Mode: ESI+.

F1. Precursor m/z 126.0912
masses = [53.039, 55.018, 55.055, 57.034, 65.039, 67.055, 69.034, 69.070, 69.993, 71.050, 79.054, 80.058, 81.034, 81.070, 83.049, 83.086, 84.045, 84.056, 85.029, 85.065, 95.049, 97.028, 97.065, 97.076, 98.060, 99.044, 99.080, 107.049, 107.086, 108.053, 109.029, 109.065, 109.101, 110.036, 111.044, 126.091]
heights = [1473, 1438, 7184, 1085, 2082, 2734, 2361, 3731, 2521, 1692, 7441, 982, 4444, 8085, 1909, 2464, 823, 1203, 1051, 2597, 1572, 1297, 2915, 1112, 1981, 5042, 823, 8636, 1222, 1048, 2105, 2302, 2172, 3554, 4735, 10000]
ion = ["C4H5+ (C3H7NO lost)", "C3H3O+ (C4H9N lost)", "C4H7+ (C3H5NO lost)", "C3H5O+ (C4H7N lost)", "C5H5+ (C2H7NO lost)", "C5H7+ (C2H5NO lost)", "C4H5O+ (C3H7N lost)", "C5H9+ (C2H3NO lost)", "", "C4H7O+ (C3H5N lost)", "C6H7+ (CH5NO lost)", "", "C5H5O+ (C2H7N lost)", "C6H9+ (CH3NO lost)", "C5H7O+ (C2H5N lost)", "C6H11+ (HNCO lost)", "C4H6NO+ (C3H6 lost)", "", "", "C5H9O+ (C2H3N lost)", "C6H7O+ (CH5N lost)", "", "C6H9O+ (CH3N lost)", "", "C5H8NO+ (C2H4 lost)", "", "C6H11O+ (HCN lost)", "", "", "", "", "C7H9O+ (NH3 lost)", "", "", "", "precursor"]
Result: Ion formula C7H12NO+; adduct and structure open. tR 12 s.

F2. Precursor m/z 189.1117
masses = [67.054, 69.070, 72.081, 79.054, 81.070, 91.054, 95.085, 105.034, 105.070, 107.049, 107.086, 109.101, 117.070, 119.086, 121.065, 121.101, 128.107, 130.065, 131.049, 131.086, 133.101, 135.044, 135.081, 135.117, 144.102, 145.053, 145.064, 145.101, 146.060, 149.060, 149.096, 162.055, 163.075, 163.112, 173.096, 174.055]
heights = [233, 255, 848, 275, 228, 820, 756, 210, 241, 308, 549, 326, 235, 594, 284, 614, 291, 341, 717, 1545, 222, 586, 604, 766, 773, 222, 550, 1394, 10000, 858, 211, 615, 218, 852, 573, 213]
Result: Best ion formula, uncertain: C9H17O4+. A better scan would help confirm this. Much of the strong signal is not assigned to this ion. tR 11 s.

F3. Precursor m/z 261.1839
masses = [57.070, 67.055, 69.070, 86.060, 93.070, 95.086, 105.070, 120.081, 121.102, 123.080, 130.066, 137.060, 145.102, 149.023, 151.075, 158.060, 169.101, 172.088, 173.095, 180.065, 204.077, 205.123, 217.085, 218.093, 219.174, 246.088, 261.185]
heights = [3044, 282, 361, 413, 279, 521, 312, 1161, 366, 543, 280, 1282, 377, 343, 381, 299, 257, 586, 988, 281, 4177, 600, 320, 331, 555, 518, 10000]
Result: Precursor loses C2H2O to 219.174. Small ions: 145.102 C11H13+, 123.080 C8H11O+, 121.102 C9H13+, 105.070 C8H9+, 95.086 C7H11+, 93.070 C7H9+, 69.070 C5H9+, 67.055 C5H7+, 57.070 C4H9+. tR 9 s.

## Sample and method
Organism or sample type: Homo sapiens
Instrument: Q Exactive
Study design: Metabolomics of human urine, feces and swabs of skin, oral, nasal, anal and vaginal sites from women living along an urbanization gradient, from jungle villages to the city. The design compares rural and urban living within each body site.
Sample: method: C18 positive ESI, Q Exactive; extract: methanol; clinical group: healthy; material: urine
Project: Amerindians UrbanizationGradient
Tags: feces, urine, skin, urban
